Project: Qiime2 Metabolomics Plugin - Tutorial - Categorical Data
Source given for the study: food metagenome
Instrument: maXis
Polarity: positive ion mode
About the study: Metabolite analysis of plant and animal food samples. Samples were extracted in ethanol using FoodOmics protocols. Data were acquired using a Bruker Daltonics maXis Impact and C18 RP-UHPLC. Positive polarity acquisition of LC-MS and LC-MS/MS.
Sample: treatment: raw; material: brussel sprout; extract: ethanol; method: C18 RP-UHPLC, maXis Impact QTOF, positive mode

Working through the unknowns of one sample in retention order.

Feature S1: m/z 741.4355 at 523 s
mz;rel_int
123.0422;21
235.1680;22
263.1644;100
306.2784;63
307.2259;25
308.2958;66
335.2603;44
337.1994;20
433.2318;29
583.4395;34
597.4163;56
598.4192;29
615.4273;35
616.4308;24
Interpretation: No annotation.

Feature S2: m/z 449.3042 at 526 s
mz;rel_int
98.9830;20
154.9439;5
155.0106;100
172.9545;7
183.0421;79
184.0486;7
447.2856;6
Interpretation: Best ion formula, uncertain: C23H46O6P+. Another ion of the same compound would help confirm this.
Annotated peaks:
98.9830 = H4O4P+
155.0106 = C3H8O5P+
183.0421 = C5H12O5P+

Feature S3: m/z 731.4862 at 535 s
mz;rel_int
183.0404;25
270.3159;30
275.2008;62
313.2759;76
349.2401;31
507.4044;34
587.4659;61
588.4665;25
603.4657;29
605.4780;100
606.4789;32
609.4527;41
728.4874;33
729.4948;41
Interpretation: No annotation.

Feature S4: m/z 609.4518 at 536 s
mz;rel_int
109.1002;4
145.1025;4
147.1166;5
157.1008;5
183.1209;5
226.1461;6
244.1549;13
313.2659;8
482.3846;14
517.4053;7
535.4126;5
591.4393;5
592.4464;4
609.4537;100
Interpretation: Neutral losses: H2O to 591.4393. By mass alone: 157.1008 C12H13+, 147.1166 C11H15+.

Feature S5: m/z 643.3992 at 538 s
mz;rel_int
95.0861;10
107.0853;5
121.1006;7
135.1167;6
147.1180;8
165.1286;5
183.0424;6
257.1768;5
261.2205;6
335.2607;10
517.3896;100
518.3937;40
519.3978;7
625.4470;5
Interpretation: By mass alone: 165.1286 C11H17O+, 147.1180 C11H15+, 135.1167 C10H15+, 121.1006 C9H13+, 95.0861 C7H11+.

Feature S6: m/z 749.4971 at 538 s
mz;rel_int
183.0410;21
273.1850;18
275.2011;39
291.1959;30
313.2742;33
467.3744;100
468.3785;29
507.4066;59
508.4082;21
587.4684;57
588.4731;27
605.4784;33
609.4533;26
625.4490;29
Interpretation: Tentative formulas, best first: C39H74O11P+, score 0.12.

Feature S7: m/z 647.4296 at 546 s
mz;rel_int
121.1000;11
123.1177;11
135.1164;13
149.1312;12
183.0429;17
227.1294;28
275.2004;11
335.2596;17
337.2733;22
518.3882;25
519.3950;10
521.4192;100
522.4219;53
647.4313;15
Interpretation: Neutral losses: C5H7NO3 to 518.3882. By mass alone: 135.1164 C10H15+, 123.1177 C9H15+.

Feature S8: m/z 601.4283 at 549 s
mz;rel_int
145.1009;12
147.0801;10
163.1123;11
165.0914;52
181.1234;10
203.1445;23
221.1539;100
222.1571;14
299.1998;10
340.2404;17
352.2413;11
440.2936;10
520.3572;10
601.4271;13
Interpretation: Best ion formula, uncertain: C40H57O4+.
Annotated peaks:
145.1009 = C11H13+
147.0801 = C10H11O+
163.1123 = C11H15O+
165.0914 = C10H13O2+
181.1234 = C11H17O2+
203.1445 = C14H19O+
221.1539 = C14H21O2+
299.1998 = C20H27O2+
340.2404 = C23H32O2+•
352.2413 = C24H32O2+•
440.2936 = C28H40O4+•
601.4271 = C40H57O4+ precursor

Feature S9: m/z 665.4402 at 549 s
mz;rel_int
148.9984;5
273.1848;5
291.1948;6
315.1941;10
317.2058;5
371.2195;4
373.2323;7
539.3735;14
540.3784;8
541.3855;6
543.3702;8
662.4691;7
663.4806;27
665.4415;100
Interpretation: No confident match or formula.

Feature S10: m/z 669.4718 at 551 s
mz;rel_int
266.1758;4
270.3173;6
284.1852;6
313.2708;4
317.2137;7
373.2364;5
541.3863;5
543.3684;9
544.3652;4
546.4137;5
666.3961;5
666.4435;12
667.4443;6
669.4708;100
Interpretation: Unknown.

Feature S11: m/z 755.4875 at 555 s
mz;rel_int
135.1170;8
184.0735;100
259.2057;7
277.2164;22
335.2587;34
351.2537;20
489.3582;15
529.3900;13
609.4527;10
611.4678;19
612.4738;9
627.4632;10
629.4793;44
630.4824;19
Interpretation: By mass alone: 135.1170 C10H15+. Tentative formulas, best first: C41H72O10P+, score 0.37; C48H67O7+, score 0.23.

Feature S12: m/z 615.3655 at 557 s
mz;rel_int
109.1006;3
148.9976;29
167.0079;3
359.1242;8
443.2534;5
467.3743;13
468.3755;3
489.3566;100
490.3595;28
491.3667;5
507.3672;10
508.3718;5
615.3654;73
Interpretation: C30H57NaO9P+; most likely C30H57O9P as [M+Na]+. No structure assigned.
Annotated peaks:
148.9976 = C2H7NaO4P+
359.1242 = C14H25NaO7P+
467.3743 = C28H51O5+
489.3566 = C28H50NaO5+
491.3667 = C28H52NaO5+
615.3654 = C30H57NaO9P+ precursor
Possible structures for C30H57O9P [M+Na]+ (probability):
CCCCCCCCCCCCCCCC(=O)OCC(COP(=O)(O)OCC)OC(=O)CCCCCCCC=O (in silico) 20%
none of these 80%

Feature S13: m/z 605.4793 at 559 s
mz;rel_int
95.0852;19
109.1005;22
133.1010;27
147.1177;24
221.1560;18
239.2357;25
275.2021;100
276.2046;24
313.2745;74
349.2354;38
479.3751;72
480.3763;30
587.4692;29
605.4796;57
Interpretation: Best ion formula, uncertain: C37H65O6+.
Annotated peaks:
95.0852 = C7H11+
109.1005 = C8H13+
133.1010 = C10H13+
147.1177 = C11H15+
239.2357 = C16H31O+
275.2021 = C18H27O2+
313.2745 = C19H37O3+
349.2354 = C21H33O4+
479.3751 = C29H51O5+
587.4692 = C37H63O5+ loss of H2O
605.4796 = C37H65O6+ precursor

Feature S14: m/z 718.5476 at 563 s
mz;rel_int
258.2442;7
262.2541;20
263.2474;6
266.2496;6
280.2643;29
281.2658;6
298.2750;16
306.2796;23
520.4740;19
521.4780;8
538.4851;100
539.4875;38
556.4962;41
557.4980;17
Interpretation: Tentatively the lipid HexCer 33:1;O4 (C39H75NO10, [M+H]+).
Annotated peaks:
258.2442 = C15H32NO2+
262.2541 = C18H32N+
266.2496 = C17H32NO+
280.2643 = C18H34NO+
298.2750 = C18H36NO2+
306.2796 = C20H36NO+
520.4740 = C33H62NO3+
538.4851 = C33H64NO4+
556.4962 = C33H66NO5+

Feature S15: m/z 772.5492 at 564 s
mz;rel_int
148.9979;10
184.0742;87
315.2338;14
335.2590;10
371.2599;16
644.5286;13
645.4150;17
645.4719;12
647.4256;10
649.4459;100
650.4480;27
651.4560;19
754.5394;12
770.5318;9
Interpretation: Likely the lipid PC 34:3;O (C42H78NO9P, [M+H]+).
Annotated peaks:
315.2338 = C21H31O2+
335.2590 = C21H35O3+
371.2599 = C24H35O3+
645.4150 = C34H62O9P+
647.4256 = C34H64O9P+
649.4459 = C34H66O9P+
651.4560 = C34H68O9P+
754.5394 = C42H77NO8P+ loss of H2O
